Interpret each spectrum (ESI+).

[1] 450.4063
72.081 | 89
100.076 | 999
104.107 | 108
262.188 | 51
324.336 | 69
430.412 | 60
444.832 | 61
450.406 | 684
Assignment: Ion C27H52N3O2+, likely [M+H]+ of C27H51N3O2; structure open. This scan alone may not settle the call. Confidence 0.80. Retention 352 s.
Fragment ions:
- 450.406 C27H52N3O2+ precursor
- 324.336 C20H42N3+ (C7H10O2 lost)
- 104.107 C5H14NO+
- 100.076 C5H10NO+
- 72.081 C4H10N+
Ranked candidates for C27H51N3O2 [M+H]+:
- CCCCCC=CCC=CCCCCCCCC(=O)NCCCCNCCCNC(C)=O (in silico): 10%
- not listed: 90%

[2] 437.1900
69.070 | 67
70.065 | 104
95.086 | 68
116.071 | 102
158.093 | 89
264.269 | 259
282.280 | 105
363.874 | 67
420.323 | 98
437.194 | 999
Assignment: Low-mass fragments fit 116.071 C5H10NO2+, 95.086 C7H11+, 70.065 C4H8N+, 69.070 C5H9+. Commonly read as 70.065 (proline immonium), though other structures fit. No confident formula. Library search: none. Retention 362 s.

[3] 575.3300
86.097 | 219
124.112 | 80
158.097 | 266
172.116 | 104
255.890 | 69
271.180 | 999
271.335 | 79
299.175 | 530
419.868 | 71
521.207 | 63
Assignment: Low-mass fragments fit 158.097 C11H12N+, 124.112 C8H14N+, 86.097 C5H12N+. Commonly read as 86.097 (leucine or isoleucine immonium), though other structures fit. Tentative formulas, best first: C29H48N2NaO8+ (score 0.30, explains 54%). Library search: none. Retention 330 s.

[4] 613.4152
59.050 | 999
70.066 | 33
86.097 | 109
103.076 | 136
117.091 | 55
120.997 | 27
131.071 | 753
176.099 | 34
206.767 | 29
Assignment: Low-mass fragments fit 131.071 C6H11O3+, 103.076 C5H11O2+, 86.097 C5H12N+, 59.050 C3H7O+. No confident formula. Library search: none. Retention 314 s.

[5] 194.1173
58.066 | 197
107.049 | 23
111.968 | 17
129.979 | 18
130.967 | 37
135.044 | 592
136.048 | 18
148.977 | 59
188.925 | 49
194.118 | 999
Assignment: Tentatively (4-carboxyphenyl)methyl-trimethylazanium, C[N+](C)(C)Cc1ccc(C(=O)O)cc1 (C11H16NO2, [M]+). Confidence 0.57. Retention 312 s.
Fragment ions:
- 194.118 C11H16NO2+ precursor
- 135.044 C8H7O2+ (C3H9N lost)
- 58.066 C3H8N+ (C8H8O2 lost)
Ranked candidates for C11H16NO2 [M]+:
- (4-carboxyphenyl)methyl-trimethylazanium, C[N+](C)(C)Cc1ccc(C(=O)O)cc1: 57%
- (3-carboxyphenyl)methyl-trimethylazanium, C[N+](C)(C)Cc1cccc(C(=O)O)c1: 6%
- not listed: 37%

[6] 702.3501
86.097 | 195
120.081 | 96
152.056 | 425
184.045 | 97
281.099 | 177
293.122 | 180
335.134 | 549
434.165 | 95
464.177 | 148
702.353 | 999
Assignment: Ion C33H53N5NaO8S+, likely [M+Na]+ of C33H53N5O8S; structure open. This scan alone may not settle the call. Confidence 0.71. Retention 351 s.
Fragment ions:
- 702.353 C33H53N5NaO8S+ precursor
- 184.045 C4H10NO7+
- 152.056 C4H10NO5+
- 120.081 C8H10N+
- 86.097 C5H12N+

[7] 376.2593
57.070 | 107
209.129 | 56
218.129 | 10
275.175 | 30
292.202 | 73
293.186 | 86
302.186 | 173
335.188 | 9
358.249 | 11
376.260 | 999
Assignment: Likely CC(C)(C)C(=O)Nc1cc(NC(=O)C(C)(C)C)cc(NC(=O)C(C)(C)C)c1 (C21H33N3O3, [M+H]+). Class: Benzene and substituted derivatives. Confidence 0.76. Retention 314 s.
Fragment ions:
- 376.260 C21H34N3O3+ precursor
- 358.249 C21H32N3O2+ (H2O lost)
- 302.186 C17H24N3O2+ (C4H10O lost)
- 293.186 C16H25N2O3+ (C5H9N lost)
- 292.202 C16H26N3O2+ from *Nc1cc(NC(=O)C(C)(C)C)cc(NC(=O)C(C)(C)C)c1
- 275.175 C16H23N2O2+ from *c1cc(NC(=O)C(C)(C)C)cc(NC(=O)C(C)(C)C)c1
- 218.129 C12H16N3O+ (C9H18O2 lost)
- 209.129 C11H17N2O2+ (C10H17NO lost)
- 57.070 C4H9+ from *C(C)(C)C
Ranked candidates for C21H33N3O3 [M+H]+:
- CC(C)(C)C(=O)Nc1cc(NC(=O)C(C)(C)C)cc(NC(=O)C(C)(C)C)c1: 76%
- not listed: 24%

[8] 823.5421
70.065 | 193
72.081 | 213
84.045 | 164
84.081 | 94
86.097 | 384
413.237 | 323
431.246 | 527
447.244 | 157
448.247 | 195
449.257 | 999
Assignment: Low-mass fragments fit 86.097 C5H12N+, 84.081 C5H10N+, 84.045 C4H6NO+, 72.081 C4H10N+, 70.065 C4H8N+. Commonly read as 86.097 (leucine or isoleucine immonium), 84.045 (glutamate or glutamine fragment), 70.065 (proline immonium), though other structures fit. No confident formula. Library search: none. Retention 341 s.

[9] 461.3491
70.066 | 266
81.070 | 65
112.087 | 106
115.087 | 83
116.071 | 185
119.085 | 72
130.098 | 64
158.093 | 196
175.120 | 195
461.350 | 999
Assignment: Probably FA 20:4 amide of arginine, C26H44N4O3, as [M+H]+. Confidence 0.77. Retention 349 s.
Fragment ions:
- 461.350 C26H45N4O3+ precursor
- 175.120 C6H15N4O2+
- 158.093 C6H12N3O2+
- 130.098 C5H12N3O+
- 119.085 C9H11+
- 116.071 C5H10NO2+
- 115.087 C5H11N2O+
- 112.087 C5H10N3+
- 81.070 C6H9+
- 70.066 C4H8N+

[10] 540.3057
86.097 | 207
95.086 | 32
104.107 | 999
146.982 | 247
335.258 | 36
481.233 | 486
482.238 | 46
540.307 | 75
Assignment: Ion C26H48NNaO7P+, likely [M+Na]+ of C26H48NO7P; structure open. Class: Glycerophospholipids. Confidence 0.99. Retention 340 s.
Fragment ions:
- 540.307 C26H48NNaO7P+ precursor
- 481.233 C23H39NaO7P+ (C3H9N lost)
- 146.982 C2H5NaO4P+
- 104.107 C5H14NO+
- 86.097 C5H12N+

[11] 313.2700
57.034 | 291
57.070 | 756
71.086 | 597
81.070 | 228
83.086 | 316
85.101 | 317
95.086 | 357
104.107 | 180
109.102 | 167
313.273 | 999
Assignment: Low-mass fragments fit 109.102 C8H13+, 104.107 C5H14NO+, 95.086 C7H11+, 85.101 C6H13+, 83.086 C6H11+, 81.070 C6H9+, 71.086 C5H11+, 57.070 C4H9+, 57.034 C3H5O+. Commonly read as 104.107 (choline), though other structures fit. No confident formula. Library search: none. Retention 360 s.

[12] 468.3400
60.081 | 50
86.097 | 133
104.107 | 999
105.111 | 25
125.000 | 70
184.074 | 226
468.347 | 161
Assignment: Low-mass fragments fit 104.107 C5H14NO+, 86.097 C5H12N+, 60.081 C3H10N+. Commonly read as 104.107 (choline), though other structures fit. No confident formula. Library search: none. Retention 360 s.

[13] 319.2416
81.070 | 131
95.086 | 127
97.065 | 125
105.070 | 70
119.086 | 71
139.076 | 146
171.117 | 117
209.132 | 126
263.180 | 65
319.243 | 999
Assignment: Ion formula probably C24H31+. This scan alone may not settle the call. Confidence 0.85. Retention 318 s.
Fragment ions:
- 319.243 C24H31+ precursor
- 263.180 C20H23+ (C4H8 lost)
- 209.132 C16H17+ (C8H14 lost)
- 171.117 C13H15+ (C11H16 lost)
- 119.086 C9H11+
- 105.070 C8H9+
- 95.086 C7H11+
- 81.070 C6H9+

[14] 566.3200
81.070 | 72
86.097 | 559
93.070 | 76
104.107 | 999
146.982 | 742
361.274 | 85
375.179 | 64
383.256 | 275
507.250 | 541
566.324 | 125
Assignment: Ion C28H50NNaO7P+, likely [M+Na]+ of C28H50NO7P; structure open. Confidence 0.93. Retention 353 s.
Fragment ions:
- 566.324 C28H50NNaO7P+ precursor
- 507.250 C25H41NaO7P+ (C3H9N lost)
- 361.274 C23H37O3+
- 146.982 C2H5NaO4P+
- 104.107 C5H14NO+
- 93.070 C7H9+
- 86.097 C5H12N+
- 81.070 C6H9+

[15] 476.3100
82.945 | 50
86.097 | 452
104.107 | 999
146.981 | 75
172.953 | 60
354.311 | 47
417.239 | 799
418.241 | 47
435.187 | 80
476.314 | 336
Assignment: Probably LPC O-14:0, C22H48NO6P, as [M+Na]+. Confidence 0.82. Retention 344 s.
Fragment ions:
- 476.314 C22H48NNaO6P+ precursor
- 417.239 C19H39NaO6P+ (C3H9N lost)
- 146.981 C2H5NaO4P+
- 104.107 C5H14NO+
- 86.097 C5H12N+

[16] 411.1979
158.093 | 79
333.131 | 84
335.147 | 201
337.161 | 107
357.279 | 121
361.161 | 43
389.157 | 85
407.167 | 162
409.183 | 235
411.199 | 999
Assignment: Low-mass fragments fit 158.093 C6H12N3O2+. No confident formula. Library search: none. Retention 339 s.

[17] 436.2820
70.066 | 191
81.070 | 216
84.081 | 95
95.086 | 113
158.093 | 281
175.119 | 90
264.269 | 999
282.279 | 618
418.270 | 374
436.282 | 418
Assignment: A weak lead: LPE O-16:2, C21H42NO6P, [M+H]+. Confidence 0.68. Retention 356 s.
Fragment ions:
- 436.282 C21H43NO6P+ precursor
- 282.279 C18H36NO+ (C3H7O5P lost)
- 264.269 C18H34N+ (C3H9O6P lost)
- 95.086 C7H11+
- 84.081 C5H10N+
- 81.070 C6H9+
- 70.066 C4H8N+

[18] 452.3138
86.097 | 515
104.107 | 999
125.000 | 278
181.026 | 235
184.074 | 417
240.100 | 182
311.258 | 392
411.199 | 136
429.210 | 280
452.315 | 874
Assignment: Ion C22H47NO6P+, likely [M+H]+ of C22H46NO6P; structure open. Class: Glycerophospholipids. Confidence 0.95. Retention 345 s.
Fragment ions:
- 452.315 C22H47NO6P+ precursor
- 311.258 C19H35O3+ (C3H12NO3P lost)
- 240.100 C8H19NO5P+
- 184.074 C5H15NO4P+
- 181.026 C5H10O5P+
- 125.000 C2H6O4P+
- 104.107 C5H14NO+
- 86.097 C5H12N+

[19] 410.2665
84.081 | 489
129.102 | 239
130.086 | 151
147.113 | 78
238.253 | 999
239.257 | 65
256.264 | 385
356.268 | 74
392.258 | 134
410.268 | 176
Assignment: Probably LPE O-14:1, C19H40NO6P, as [M+H]+. Confidence 0.88. Retention 342 s.
Fragment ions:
- 410.268 C19H41NO6P+ precursor
- 392.258 C19H39NO5P+ (H2O lost)
- 256.264 C16H34NO+ (C3H7O5P lost)
- 238.253 C16H32N+ (C3H9O6P lost)
- 130.086 C6H12NO2+
- 84.081 C5H10N+

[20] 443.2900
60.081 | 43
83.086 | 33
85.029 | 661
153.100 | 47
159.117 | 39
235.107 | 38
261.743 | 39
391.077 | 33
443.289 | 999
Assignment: Ion formula C26H39N2O4+; adduct and structure open. This scan alone may not settle the call. Confidence 0.90. Retention 316 s.
Fragment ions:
- 443.289 C26H39N2O4+ precursor
- 235.107 C12H15N2O3+
- 159.117 C12H15+
- 85.029 C4H5O2+
- 83.086 C6H11+
- 60.081 C3H10N+

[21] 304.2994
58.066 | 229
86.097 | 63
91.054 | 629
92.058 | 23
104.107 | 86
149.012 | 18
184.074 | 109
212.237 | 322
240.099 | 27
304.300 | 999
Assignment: Benzododecinium, CCCCCCCCCCCC[N+](C)(C)Cc1ccccc1 or a close isomer (C21H38N, [M]+). Class: Benzene and substituted derivatives. This scan alone may not settle the call. Confidence 0.90. Retention 361 s.
Fragment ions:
- 304.300 C21H38N+ precursor
- 212.237 C14H30N+ (C7H8 lost)
- 91.054 C7H7+
- 86.097 C5H12N+
- 58.066 C3H8N+
Ranked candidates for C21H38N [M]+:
- Benzododecinium, CCCCCCCCCCCC[N+](C)(C)Cc1ccccc1: 90%
- not listed: 10%

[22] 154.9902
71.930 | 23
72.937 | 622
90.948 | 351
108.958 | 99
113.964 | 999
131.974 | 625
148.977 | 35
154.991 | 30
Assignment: Likely inorganic or metal-containing ion. Confidence 0.80. Retention 350 s.

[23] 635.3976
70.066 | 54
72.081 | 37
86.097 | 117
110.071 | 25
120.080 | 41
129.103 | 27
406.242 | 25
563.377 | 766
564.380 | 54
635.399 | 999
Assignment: Low-mass fragments fit 120.080 C8H10N+, 86.097 C5H12N+, 70.066 C4H8N+. Commonly read as 86.097 (leucine or isoleucine immonium), though other structures fit. No confident formula. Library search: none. Retention 313 s.

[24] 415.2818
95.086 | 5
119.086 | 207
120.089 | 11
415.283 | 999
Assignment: Ion C24H40NaO4+, likely [M+Na]+ of C24H40O4; structure open. Confidence 0.88. Retention 340 s.
Fragment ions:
- 415.283 C24H40NaO4+ precursor
- 119.086 C9H11+
Ranked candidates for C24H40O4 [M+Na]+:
- Deoxycholic acid, CC(CCC(=O)O)C1CCC2C3CCC4CC(O)CCC4(C)C3CC(O)C12C: 18%
- CCCCC(C)CC(O)C=CC1C(O)CC2C=C(CCCCC(=O)OC)CC21: 10%
- Hyodeoxycholic acid, CC(CCC(=O)O)C1CCC2C3CC(O)C4CC(O)CCC4(C)C3CCC12C: 9%
- ChenoDeoxyCholic acid, CC(CCC(=O)O)C1CCC2C3C(O)CC4CC(O)CCC4(C)C3CCC12C: 7%
- COC(=O)CCCC=CCC1C(=O)CC(C)C1CCCC(OC)C1(C)CCC1: 6%
- not listed: 50%

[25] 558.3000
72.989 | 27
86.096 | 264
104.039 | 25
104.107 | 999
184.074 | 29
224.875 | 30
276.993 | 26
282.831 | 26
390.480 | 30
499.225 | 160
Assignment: Low-mass fragments fit 104.107 C5H14NO+, 86.096 C5H12N+. Commonly read as 104.107 (choline), though other structures fit. No confident formula. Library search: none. Retention 357 s.

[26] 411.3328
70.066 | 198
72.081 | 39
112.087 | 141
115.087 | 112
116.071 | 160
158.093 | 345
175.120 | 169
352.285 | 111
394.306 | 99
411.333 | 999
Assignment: A weak lead: FA 16:1 amide of arginine, C22H42N4O3, [M+H]+. Confidence 0.79. Retention 334 s.
Fragment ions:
- 411.333 C22H43N4O3+ precursor
- 394.306 C22H40N3O3+ (NH3 lost)
- 352.285 C21H38NO3+ (CH5N3 lost)
- 175.120 C6H15N4O2+
- 158.093 C6H12N3O2+
- 116.071 C5H10NO2+
- 115.087 C5H11N2O+
- 112.087 C5H10N3+
- 72.081 C4H10N+
- 70.066 C4H8N+

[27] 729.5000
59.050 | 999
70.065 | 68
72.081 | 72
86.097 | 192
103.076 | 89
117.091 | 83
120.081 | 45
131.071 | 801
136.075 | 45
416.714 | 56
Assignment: Low-mass fragments fit 131.071 C6H11O3+, 117.091 C6H13O2+, 103.076 C5H11O2+, 86.097 C5H12N+, 72.081 C4H10N+, 70.065 C4H8N+, 59.050 C3H7O+. Commonly read as 86.097 (leucine or isoleucine immonium), though other structures fit. No confident formula. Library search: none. Retention 351 s.

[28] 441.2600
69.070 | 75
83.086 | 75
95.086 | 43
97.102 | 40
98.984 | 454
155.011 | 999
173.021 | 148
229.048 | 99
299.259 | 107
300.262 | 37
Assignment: A weak lead: LPG O-14:1, C20H41O8P, [M+H]+. Confidence 0.64. Retention 356 s.
Fragment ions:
- 299.259 C18H35O3+ (C2H7O5P lost)
- 229.048 C6H14O7P+
- 173.021 C3H10O6P+
- 155.011 C3H8O5P+
- 98.984 H4O4P+
- 95.086 C7H11+
- 83.086 C6H11+
- 69.070 C5H9+

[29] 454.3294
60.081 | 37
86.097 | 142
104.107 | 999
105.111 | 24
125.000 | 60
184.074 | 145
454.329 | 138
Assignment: Probably LPC O-14:0, C22H48NO6P, as [M+H]+. Confidence 0.81. Retention 343 s.
Fragment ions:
- 454.329 C22H49NO6P+ precursor
- 184.074 C5H15NO4P+
- 125.000 C2H6O4P+
- 104.107 C5H14NO+
- 86.097 C5H12N+

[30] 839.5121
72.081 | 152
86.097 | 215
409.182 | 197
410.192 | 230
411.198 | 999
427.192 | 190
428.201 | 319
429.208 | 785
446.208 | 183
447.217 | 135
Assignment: Low-mass fragments fit 86.097 C5H12N+, 72.081 C4H10N+. Commonly read as 86.097 (leucine or isoleucine immonium), though other structures fit. No confident formula. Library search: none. Retention 340 s.

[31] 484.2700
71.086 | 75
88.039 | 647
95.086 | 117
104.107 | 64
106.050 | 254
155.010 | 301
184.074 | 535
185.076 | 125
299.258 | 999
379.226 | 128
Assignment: A weak lead: LPS 15:0, C21H42NO9P, [M+H]+. Confidence 0.58. Retention 343 s.
Fragment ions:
- 379.226 C18H36O6P+ (C3H7NO3 lost)
- 299.258 C18H35O3+ (C3H8NO6P lost)
- 184.074 C5H15NO4P+
- 155.010 C3H8O5P+
- 106.050 C3H8NO3+
- 104.107 C5H14NO+
- 95.086 C7H11+
- 88.039 C3H6NO2+
- 71.086 C5H11+

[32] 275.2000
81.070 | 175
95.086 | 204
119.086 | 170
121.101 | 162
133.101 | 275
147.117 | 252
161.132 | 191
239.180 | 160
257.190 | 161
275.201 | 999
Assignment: Precursor loses H2O to 257.190, 2 H2O to 239.180. Low-mass fragments fit 161.132 C12H17+, 147.117 C11H15+, 133.101 C10H13+, 121.101 C9H13+, 119.086 C9H11+, 95.086 C7H11+, 81.070 C6H9+. No confident formula. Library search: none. Retention 339 s.

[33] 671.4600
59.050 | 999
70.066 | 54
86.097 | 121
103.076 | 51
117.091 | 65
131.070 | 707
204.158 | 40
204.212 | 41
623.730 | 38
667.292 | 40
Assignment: Low-mass fragments fit 131.070 C6H11O3+, 103.076 C5H11O2+, 86.097 C5H12N+, 70.066 C4H8N+, 59.050 C3H7O+. No confident formula. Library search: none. Retention 332 s.

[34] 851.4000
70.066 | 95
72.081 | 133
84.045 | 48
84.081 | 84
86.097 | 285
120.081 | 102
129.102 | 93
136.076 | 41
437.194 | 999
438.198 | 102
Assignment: Low-mass fragments fit 129.102 C6H13N2O+, 120.081 C8H10N+, 86.097 C5H12N+, 84.081 C5H10N+, 72.081 C4H10N+, 70.066 C4H8N+. Commonly read as 86.097 (leucine or isoleucine immonium), though other structures fit. No confident formula. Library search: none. Retention 329 s.

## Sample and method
Organism: Mus musculus
Instrument: Q Exactive
Sample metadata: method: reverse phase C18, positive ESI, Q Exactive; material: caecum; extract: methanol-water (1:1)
Project: ABX 3D Mouse Plates 1-16
